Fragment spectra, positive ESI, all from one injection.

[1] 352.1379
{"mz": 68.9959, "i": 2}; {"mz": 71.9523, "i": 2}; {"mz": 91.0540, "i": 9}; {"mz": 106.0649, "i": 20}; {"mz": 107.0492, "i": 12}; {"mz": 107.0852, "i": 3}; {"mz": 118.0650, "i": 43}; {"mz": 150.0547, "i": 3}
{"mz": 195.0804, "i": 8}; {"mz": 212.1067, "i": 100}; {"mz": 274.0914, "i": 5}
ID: Low-mass fragments fit 118.0650 C8H8N+, 107.0492 C7H7O+, 106.0649 C7H8N+, 91.0540 C7H7+. Candidate ion formulas, none certain: C18H21ClF2N3+ (score 0.32, explains 88%). Retention 6.9 min.

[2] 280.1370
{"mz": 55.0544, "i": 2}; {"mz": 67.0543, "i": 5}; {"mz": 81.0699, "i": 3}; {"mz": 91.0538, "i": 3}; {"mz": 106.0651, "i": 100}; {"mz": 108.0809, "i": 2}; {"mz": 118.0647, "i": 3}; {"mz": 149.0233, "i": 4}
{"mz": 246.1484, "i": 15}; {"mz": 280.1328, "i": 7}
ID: Mass differences fit H2S to 246.1484. Candidate ion formulas, none certain: C15H22NO2S+ (score 0.80, explains 84%). Top candidate: [M+H]+ of C15H21NO2S. Assuming C15H22NO2S+: main product ions: 246.1484 C15H20NO2+, 106.0651 C7H8N+, 67.0543 C5H7+. Retention 6.6 min.

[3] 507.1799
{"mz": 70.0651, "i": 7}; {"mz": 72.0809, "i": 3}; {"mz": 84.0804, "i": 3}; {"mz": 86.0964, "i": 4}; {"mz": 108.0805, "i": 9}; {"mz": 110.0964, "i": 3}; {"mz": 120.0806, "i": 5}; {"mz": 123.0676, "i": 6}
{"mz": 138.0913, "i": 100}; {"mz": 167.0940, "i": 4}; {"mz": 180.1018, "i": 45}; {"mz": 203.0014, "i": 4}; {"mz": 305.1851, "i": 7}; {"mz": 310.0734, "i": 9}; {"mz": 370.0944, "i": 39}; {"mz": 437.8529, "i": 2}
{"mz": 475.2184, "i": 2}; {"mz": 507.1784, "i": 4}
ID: Candidate ion formulas, none certain: C24H31N2O8S+ (score 0.55, explains 89%). Assuming C24H31N2O8S+: fragment formulas: 370.0944 C16H20NO7S+, 310.0734 C14H16NO5S+, 305.1851 C17H25N2O3+, 180.1018 C10H14NO2+, 138.0913 C8H12NO+, 120.0806 C8H10N+, 108.0805 C7H10N+, 70.0651 C4H8N+. Retention 4.1 min.

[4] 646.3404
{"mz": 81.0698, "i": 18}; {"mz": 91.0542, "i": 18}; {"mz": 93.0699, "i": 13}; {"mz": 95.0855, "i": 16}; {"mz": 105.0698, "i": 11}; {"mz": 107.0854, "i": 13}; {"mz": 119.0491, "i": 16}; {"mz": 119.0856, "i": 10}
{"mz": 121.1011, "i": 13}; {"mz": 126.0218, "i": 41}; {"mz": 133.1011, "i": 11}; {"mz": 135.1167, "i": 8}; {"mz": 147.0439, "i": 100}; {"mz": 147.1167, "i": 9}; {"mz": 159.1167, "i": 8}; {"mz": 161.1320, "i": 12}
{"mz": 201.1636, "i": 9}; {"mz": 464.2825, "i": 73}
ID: Low-mass fragments fit 161.1320 C12H17+, 159.1167 C12H15+, 147.1167 C11H15+, 135.1167 C10H15+, 133.1011 C10H13+, 121.1011 C9H13+, 119.0856 C9H11+, 107.0854 C8H11+, 105.0698 C8H9+, 95.0855 C7H11+, 93.0699 C7H9+, 91.0542 C7H7+, 81.0698 C6H9+. Retention 6.7 min.

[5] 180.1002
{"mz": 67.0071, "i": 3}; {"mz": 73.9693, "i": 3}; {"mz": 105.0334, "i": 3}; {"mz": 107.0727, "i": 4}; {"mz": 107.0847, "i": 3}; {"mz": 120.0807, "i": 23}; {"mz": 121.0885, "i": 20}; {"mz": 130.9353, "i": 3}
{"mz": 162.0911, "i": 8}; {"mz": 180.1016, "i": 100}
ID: Ion C10H14NO2+, likely [M+H]+ of C10H13NO2; structure open. Retention 4.4 min.
Peaks:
105.0334: C7H5O+ (C3H9NO lost)
107.0727: C7H9N+•
107.0847: C8H11+ (C2H3NO2 lost)
120.0807: C8H10N+ (C2H4O2 lost)
121.0885: C8H11N+•
162.0911: C10H12NO+ (H2O lost)
180.1016: precursor

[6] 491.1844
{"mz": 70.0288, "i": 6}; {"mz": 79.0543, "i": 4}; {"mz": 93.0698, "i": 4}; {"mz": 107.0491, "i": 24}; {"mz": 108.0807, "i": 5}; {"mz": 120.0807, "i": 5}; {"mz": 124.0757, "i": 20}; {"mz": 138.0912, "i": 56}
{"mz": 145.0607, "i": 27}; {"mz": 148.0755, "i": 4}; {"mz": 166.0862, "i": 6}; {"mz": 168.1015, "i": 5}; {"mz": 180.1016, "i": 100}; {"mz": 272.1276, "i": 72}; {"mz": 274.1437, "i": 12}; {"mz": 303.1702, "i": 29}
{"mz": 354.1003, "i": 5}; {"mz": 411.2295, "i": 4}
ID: Low-mass fragments fit 166.0862 C9H12NO2+, 145.0607 C5H9N2O3+, 138.0912 C8H12NO+, 124.0757 C7H10NO+, 107.0491 C7H7O+, 70.0288 C3H4NO+. Candidate ion formulas, none certain: C24H31N2O7S+ (score 0.34, explains 95%); C18H32N2NaO12+ (score 0.08, explains 95%). Retention 4.6 min.

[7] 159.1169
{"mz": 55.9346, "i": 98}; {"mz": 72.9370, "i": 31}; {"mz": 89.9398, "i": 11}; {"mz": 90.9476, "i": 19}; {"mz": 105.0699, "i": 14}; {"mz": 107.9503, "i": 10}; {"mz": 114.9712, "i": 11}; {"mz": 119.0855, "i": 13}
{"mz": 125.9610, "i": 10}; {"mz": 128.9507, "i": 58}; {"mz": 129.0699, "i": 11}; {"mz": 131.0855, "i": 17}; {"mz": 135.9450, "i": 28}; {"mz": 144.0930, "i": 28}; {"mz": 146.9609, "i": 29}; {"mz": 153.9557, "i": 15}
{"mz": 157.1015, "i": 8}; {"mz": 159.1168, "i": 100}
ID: Tentative composition C12H15+. A better scan would help confirm this. Much of the strong signal is not assigned to this ion. Retention 4.3 min.

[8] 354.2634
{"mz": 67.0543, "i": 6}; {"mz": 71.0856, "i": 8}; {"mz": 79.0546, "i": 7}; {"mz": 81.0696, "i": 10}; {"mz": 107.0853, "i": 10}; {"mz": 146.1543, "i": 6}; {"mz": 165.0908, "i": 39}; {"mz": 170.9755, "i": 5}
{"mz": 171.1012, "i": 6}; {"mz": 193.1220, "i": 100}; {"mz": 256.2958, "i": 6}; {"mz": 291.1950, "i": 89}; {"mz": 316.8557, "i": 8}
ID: Ion C20H36NO4+, likely [M+NH4]+ of C20H32O4; structure open. Retention 7.3 min.
Peaks:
67.0543: C5H7+
71.0856: C5H11+
79.0546: C6H7+
81.0696: C6H9+
107.0853: C8H11+
165.0908: C10H13O2+
171.1012: C9H15O3+
193.1220: C12H17O2+
291.1950: C18H27O3+ (C2H9NO lost)

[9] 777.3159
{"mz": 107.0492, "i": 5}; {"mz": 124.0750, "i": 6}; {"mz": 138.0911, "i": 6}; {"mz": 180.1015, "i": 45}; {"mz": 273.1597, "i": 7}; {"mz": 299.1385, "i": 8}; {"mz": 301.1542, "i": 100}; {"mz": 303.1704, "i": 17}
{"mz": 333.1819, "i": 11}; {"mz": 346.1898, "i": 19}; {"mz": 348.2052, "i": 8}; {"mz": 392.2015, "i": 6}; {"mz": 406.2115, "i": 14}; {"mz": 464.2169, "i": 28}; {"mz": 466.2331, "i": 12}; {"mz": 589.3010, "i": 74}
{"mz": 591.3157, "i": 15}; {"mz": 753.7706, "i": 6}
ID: Low-mass fragments fit 138.0911 C8H12NO+, 107.0492 C7H7O+. Retention 5.8 min.

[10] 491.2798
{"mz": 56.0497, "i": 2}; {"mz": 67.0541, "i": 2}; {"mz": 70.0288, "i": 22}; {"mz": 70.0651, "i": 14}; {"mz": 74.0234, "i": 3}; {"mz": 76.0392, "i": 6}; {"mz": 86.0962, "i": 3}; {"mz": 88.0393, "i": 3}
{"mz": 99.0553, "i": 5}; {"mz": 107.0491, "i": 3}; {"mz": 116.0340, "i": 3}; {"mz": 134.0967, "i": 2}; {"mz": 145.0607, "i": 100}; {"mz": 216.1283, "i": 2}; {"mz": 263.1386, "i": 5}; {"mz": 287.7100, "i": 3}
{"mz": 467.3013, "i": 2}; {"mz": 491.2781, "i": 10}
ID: Low-mass fragments fit 145.0607 C5H9N2O3+, 99.0553 C4H7N2O+, 76.0392 C2H6NO2+, 70.0651 C4H8N+, 70.0288 C3H4NO+. Candidate ion formulas, none certain: C24H39N6O3S+ (score 0.21, explains 93%). Retention 4.3 min.

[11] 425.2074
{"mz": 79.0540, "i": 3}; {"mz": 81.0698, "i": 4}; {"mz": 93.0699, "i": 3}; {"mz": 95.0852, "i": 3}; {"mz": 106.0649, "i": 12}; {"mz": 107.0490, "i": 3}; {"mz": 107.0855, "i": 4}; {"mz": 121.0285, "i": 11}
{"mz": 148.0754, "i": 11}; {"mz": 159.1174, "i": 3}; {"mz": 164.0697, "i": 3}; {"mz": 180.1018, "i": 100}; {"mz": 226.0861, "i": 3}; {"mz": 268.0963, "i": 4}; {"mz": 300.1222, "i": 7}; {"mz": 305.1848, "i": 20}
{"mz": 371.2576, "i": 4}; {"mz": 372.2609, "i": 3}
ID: Tentative composition C24H29N2O5+. Retention 6.2 min.
Peaks:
81.0698: C6H9+
106.0649: C7H8N+
121.0285: C7H5O2+
148.0754: C9H10NO+
180.1018: C10H14NO2+
268.0963: C16H14NO3+
300.1222: C17H18NO4+
305.1848: C17H25N2O3+

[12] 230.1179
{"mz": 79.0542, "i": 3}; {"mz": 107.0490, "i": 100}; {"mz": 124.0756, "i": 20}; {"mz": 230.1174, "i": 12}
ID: Tentative composition C14H16NO2+. Retention 4.1 min.
Peaks:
107.0490: C7H7O+
124.0756: C7H10NO+
230.1174: precursor

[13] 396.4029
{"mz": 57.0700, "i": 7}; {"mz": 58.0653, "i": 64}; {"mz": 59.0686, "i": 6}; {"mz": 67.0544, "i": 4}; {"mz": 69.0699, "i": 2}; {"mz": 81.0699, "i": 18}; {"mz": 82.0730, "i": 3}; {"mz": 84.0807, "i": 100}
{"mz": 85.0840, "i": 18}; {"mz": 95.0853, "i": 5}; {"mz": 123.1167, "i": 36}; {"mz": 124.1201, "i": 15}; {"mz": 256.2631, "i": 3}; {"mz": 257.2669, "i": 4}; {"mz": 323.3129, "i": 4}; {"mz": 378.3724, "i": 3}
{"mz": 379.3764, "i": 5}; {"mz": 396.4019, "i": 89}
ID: [M+H]+ of C25H50N2O; a weak lead is N-(2,2,6,6-tetramethylpiperidin-4-yl)hexadecanamide, CCCCCCCCCCCCCCCC(=O)NC1CC(C)(C)NC(C)(C)C1 or something close to it. What was isolated is the M+1 isotope of that ion. Retention 7.2 min.

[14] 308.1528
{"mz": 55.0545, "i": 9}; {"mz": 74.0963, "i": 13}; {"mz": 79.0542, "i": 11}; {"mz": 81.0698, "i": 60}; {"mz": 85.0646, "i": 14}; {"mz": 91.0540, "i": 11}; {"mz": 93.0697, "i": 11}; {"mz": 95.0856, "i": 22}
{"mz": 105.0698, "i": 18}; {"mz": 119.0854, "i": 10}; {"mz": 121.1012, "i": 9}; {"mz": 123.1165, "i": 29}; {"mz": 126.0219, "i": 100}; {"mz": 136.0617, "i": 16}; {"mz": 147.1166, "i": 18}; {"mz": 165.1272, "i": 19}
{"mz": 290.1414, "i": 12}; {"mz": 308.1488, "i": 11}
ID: A weak lead: FA 11:1;O amide of taurine, C13H25NO5S, [M+H]+. Retention 4.3 min.
Peaks:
55.0545: C4H7+
74.0963: C4H12N+
79.0542: C6H7+
81.0698: C6H9+
85.0646: C5H9O+
91.0540: C7H7+
93.0697: C7H9+
95.0856: C7H11+
105.0698: C8H9+
119.0854: C9H11+
121.1012: C9H13+
123.1165: C9H15+
126.0219: C2H8NO3S+
147.1166: C11H15+
165.1272: C11H17O+
290.1414: C13H24NO4S+ (H2O lost)
308.1488: precursor

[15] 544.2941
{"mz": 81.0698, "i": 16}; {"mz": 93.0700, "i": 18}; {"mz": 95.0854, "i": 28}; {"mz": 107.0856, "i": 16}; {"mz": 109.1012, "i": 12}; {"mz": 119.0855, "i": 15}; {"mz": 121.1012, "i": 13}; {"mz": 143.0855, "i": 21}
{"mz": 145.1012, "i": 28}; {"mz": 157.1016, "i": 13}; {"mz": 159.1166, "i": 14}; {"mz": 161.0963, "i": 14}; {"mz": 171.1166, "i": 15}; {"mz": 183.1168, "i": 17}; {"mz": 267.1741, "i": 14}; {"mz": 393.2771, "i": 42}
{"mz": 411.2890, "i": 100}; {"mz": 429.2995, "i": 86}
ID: Ion C27H46NO8S+, likely [M+NH4]+ of C27H42O8S; structure open. Likely class: Steroids and steroid derivatives. Retention 6.1 min.
Peaks:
81.0698: C6H9+
93.0700: C7H9+
95.0854: C7H11+
107.0856: C8H11+
109.1012: C8H13+
119.0855: C9H11+
121.1012: C9H13+
143.0855: C11H11+
145.1012: C11H13+
157.1016: C12H13+
159.1166: C12H15+
161.0963: C11H13O+
171.1166: C13H15+
183.1168: C14H15+
267.1741: C19H23O+

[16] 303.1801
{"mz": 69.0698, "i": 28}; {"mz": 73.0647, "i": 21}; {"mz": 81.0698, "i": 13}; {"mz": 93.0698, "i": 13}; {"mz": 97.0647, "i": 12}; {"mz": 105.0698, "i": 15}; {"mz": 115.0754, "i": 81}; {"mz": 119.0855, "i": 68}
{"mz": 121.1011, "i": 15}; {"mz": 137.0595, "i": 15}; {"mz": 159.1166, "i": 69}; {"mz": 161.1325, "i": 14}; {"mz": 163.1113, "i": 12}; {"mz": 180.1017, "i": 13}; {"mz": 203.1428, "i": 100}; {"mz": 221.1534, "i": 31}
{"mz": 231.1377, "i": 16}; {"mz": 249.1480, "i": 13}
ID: Ion C15H27O6+, likely [M+H]+ of C15H26O6; structure open. Retention 4.3 min.
Peaks:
69.0698: C5H9+
73.0647: C4H9O+
81.0698: C6H9+
93.0698: C7H9+
97.0647: C6H9O+
105.0698: C8H9+
115.0754: C6H11O2+
119.0855: C9H11+
121.1011: C9H13+
137.0595: C8H9O2+
159.1166: C12H15+
161.1325: C12H17+
163.1113: C11H15O+
203.1428: C14H19O+
221.1534: C14H21O2+ (CH6O4 lost)
231.1377: C15H19O2+ (H8O4 lost)
249.1480: C15H21O3+ (3 H2O lost)

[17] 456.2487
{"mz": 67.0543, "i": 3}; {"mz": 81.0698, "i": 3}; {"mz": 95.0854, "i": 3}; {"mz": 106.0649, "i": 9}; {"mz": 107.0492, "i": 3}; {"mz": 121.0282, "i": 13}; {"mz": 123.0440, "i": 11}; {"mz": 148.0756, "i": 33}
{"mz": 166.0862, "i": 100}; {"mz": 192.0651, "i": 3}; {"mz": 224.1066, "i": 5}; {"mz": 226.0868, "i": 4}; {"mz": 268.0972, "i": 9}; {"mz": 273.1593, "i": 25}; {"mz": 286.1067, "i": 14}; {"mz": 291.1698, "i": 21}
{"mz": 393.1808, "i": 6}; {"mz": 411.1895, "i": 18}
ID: Mass differences fit C2H7N to 411.1895. Low-mass fragments fit 166.0862 C9H12NO2+, 123.0440 C7H7O2+, 106.0649 C7H8N+. Candidate ion formulas, none certain: C25H34N3O5+ (score 0.25, explains 93%). Retention 5.5 min.

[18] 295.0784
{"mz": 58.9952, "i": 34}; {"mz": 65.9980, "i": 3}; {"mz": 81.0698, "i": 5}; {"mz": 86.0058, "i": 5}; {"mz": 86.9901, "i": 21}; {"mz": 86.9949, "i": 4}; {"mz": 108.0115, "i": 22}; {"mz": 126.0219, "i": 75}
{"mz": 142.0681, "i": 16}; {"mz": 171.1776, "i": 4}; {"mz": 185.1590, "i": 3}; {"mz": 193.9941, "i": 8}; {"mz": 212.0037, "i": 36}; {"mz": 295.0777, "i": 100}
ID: Ion C10H19N2O4S2+, likely [M+H]+ of C10H18N2O4S2; structure open. Likely class: Carboxylic acids and derivatives. Retention 4.1 min.
Peaks:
58.9952: C2H3S+
81.0698: C6H9+
86.0058: C3H4NS+
86.9901: C3H3OS+
108.0115: C2H6NO2S+
126.0219: C2H8NO3S+
142.0681: C7H12NS+
193.9941: C5H8NO3S2+
212.0037: C5H10NO4S2+ (C5H9N lost)
295.0777: precursor
Chance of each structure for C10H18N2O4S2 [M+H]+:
CCC(C)C1=NC(C(=O)NCCS(=O)(=O)O)CS1 (49%)
none of these (51%)

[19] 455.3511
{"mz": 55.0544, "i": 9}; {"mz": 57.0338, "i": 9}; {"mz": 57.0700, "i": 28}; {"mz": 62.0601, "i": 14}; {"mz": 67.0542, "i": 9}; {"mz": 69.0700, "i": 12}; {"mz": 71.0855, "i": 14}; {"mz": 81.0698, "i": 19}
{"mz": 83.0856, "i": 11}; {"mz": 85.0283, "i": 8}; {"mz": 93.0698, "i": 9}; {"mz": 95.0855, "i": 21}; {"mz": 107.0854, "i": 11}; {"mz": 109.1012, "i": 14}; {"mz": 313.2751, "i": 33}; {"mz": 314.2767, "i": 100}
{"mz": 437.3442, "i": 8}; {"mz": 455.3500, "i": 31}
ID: Ion formula C30H47O3+; adduct and structure open. A better scan would help confirm this. Retention 7.6 min.

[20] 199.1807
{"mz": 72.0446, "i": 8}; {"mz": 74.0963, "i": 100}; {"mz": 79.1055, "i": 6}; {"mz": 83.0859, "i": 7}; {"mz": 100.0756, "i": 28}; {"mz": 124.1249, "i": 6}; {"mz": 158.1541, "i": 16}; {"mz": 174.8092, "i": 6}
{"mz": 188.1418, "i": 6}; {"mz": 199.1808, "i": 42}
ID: Ion C11H23N2O+, likely [M+H]+ of C11H22N2O; structure open. Retention 8.1 min.
Peaks:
72.0446: C3H6NO+
74.0963: C4H12N+
83.0859: C6H11+
100.0756: C5H10NO+ (C6H13N lost)
158.1541: C9H20NO+ (C2H3N lost)
199.1808: precursor
Chance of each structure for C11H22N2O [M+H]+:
3-cyclohexyl-1,1-diethylurea, CCN(CC)C(=O)NC1CCCCC1 (36%)
none of these (64%)

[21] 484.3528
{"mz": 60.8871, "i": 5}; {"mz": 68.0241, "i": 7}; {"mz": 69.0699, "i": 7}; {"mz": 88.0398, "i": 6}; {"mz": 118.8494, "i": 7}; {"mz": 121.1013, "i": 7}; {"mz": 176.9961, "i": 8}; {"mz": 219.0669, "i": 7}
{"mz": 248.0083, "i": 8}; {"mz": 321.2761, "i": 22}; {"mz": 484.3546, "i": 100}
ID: Low-mass fragments fit 121.1013 C9H13+, 69.0699 C5H9+, 68.0241 C2H2N3+. Retention 8.8 min.

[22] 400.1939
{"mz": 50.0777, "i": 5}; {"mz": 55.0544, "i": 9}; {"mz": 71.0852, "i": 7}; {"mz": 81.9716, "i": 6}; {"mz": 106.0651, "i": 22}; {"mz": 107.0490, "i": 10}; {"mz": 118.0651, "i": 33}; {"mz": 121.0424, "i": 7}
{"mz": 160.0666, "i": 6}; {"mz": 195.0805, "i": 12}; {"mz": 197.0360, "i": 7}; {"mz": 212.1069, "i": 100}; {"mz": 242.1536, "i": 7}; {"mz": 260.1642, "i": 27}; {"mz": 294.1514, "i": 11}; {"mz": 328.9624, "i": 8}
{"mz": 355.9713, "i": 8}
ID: Candidate ion formulas, none certain: C23H30NO3S+ (score 0.61, explains 75%). Top candidate: [M+H]+ of C23H29NO3S. Assuming C23H30NO3S+: fragment formulas: 294.1514 C16H24NO2S+, 260.1642 C16H22NO2+, 242.1536 C16H20NO+, 212.1069 C14H14NO+, 195.0805 C14H11O+, 118.0651 C8H8N+, 107.0490 C7H7O+, 106.0651 C7H8N+, 71.0852 C5H11+, 55.0544 C4H7+. Retention 7.5 min.

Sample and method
Organism or sample type: Mus musculus
Acquired on: Q Exactive
Title: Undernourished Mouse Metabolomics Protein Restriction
